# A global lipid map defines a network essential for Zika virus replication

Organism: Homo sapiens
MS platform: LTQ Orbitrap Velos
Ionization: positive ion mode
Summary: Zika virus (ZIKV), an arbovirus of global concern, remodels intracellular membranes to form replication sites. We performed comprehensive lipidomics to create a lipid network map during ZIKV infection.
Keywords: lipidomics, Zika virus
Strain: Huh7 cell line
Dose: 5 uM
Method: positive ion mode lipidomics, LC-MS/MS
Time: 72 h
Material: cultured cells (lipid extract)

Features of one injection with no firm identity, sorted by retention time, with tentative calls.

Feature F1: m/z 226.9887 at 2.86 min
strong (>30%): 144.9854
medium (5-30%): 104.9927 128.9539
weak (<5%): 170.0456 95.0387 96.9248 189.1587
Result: Likely salt cluster ion: C4H7O5Na4+. (p = 0.97)

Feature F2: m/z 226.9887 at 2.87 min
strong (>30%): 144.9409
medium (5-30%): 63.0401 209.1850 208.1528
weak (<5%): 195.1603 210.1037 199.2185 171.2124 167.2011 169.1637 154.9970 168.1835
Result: Likely salt cluster ion: C4H7O5Na4+. A better scan would help confirm this. (p = 0.95)

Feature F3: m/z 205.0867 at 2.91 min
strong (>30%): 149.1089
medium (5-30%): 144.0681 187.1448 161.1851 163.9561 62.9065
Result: Reads as siloxane background ion. A better scan would help confirm this. (p = 0.93)

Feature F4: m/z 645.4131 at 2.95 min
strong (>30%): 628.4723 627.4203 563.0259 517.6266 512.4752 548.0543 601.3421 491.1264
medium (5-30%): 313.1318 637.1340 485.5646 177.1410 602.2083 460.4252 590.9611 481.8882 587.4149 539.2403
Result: Ion formula probably C36H57N2O8+. Another ion of the same compound would help confirm this. Much of the strong signal is not assigned to this ion.

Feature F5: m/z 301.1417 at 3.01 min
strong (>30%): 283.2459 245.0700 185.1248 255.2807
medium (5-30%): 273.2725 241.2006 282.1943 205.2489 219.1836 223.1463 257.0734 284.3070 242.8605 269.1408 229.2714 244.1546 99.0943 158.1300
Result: The ion is C16H22NaO4+. Another ion of the same compound would help confirm this. Much of the strong signal is not assigned to this ion.

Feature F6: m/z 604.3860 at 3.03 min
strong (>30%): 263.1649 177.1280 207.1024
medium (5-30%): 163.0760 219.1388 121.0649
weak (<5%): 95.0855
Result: [M+NH4]+ of C34H50O8, probably Cc1cc(CCC(=O)OCCOCCOCCOC(=O)CCc2cc(C)c(O)c(C(C)(C)C)c2)cc(C(C)(C)C)c1O. Class: Benzene and substituted derivatives. (p = 0.83).
Annotated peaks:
121.0649: C8H9O+
163.0760: C10H11O2+
177.1280: C12H17O+ from *Cc1cc(C)c(O)c(C(C)(C)C)c1
207.1024: C12H15O3+
219.1388: C14H19O2+ from *C(=O)CCc1cc(C)c(O)c(C(C)(C)C)c1
263.1649: C16H23O3+ from *CCOC(=O)CCc1cc(C)c(O)c(C(C)(C)C)c1
Chance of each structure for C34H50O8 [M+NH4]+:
Cc1cc(CCC(=O)OCCOCCOCCOC(=O)CCc2cc(C)c(O)c(C(C)(C)C)c2)cc(C(C)(C)C)c1O, p=83%
other, p=17%

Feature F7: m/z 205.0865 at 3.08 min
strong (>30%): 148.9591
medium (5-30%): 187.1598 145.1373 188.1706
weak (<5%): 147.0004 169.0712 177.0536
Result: Reads as inorganic or metal-containing ion. A better scan would help confirm this. (p = 0.78)

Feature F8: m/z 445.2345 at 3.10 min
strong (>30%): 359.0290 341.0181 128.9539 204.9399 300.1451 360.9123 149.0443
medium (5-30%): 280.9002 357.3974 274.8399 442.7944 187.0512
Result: Reads as siloxane background ion. (p = 0.95)
